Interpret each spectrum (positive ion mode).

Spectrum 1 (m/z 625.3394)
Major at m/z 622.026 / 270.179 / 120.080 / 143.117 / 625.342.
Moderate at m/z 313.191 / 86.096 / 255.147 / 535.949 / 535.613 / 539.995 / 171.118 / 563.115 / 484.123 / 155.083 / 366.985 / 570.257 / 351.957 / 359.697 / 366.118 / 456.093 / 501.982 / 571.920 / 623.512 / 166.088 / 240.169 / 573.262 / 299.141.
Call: No confident formula. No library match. It comes off at 5.1 min.

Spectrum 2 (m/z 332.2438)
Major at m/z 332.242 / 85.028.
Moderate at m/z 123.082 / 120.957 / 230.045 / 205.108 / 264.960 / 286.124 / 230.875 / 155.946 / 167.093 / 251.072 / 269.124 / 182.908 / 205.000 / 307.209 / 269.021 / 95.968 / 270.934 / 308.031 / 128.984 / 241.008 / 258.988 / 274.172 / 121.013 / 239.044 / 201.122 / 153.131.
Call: Ion formula probably C17H34NO5+. A better scan would help confirm this. It comes off at 5.5 min.

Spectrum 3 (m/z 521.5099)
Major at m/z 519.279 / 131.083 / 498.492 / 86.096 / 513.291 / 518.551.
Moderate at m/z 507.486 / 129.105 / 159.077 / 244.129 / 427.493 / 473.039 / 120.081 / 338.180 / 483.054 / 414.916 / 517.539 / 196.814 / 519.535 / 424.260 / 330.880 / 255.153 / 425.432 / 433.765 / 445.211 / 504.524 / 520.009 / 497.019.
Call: No confident formula. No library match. It comes off at 5.7 min.

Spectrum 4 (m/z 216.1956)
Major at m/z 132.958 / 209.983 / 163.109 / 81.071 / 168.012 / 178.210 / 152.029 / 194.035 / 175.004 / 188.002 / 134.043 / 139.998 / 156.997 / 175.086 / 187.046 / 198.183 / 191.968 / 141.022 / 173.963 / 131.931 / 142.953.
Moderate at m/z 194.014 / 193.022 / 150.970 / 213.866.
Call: Ion formula probably C12H26NO2+. Some main peaks are unassigned, so the spectrum may be mixed. It comes off at 5.7 min.

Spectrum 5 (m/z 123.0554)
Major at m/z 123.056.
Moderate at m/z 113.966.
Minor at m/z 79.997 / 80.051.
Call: Ion formula probably C6H7N2O+. It comes off at 5.8 min.

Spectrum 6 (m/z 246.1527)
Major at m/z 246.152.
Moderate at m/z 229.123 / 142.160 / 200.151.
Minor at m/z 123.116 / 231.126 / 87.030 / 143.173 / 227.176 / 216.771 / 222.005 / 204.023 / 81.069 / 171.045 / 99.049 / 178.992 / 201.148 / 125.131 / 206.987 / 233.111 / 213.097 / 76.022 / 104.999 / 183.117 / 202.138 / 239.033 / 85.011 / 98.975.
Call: Ion formula probably C12H24NO2S+. A better scan would help confirm this. It comes off at 6.1 min.

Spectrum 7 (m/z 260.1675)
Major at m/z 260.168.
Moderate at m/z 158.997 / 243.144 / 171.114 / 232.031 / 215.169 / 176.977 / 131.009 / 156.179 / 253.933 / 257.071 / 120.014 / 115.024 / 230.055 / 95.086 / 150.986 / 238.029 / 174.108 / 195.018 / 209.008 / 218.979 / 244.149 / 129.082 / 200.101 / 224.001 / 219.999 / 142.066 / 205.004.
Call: No confident formula. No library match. It comes off at 6.6 min.

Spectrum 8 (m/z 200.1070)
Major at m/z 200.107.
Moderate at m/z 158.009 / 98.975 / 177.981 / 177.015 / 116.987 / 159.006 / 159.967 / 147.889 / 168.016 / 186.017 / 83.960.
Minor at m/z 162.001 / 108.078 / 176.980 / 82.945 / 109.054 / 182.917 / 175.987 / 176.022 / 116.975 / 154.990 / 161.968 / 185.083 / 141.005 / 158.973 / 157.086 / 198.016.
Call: Ion formula probably C13H14NO+. The call may need more than this one scan. It comes off at 6.6 min.

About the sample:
Source: Mus musculus
Mass spectrometer: maXis
Run details: health: autism spectrum disorder model
Project: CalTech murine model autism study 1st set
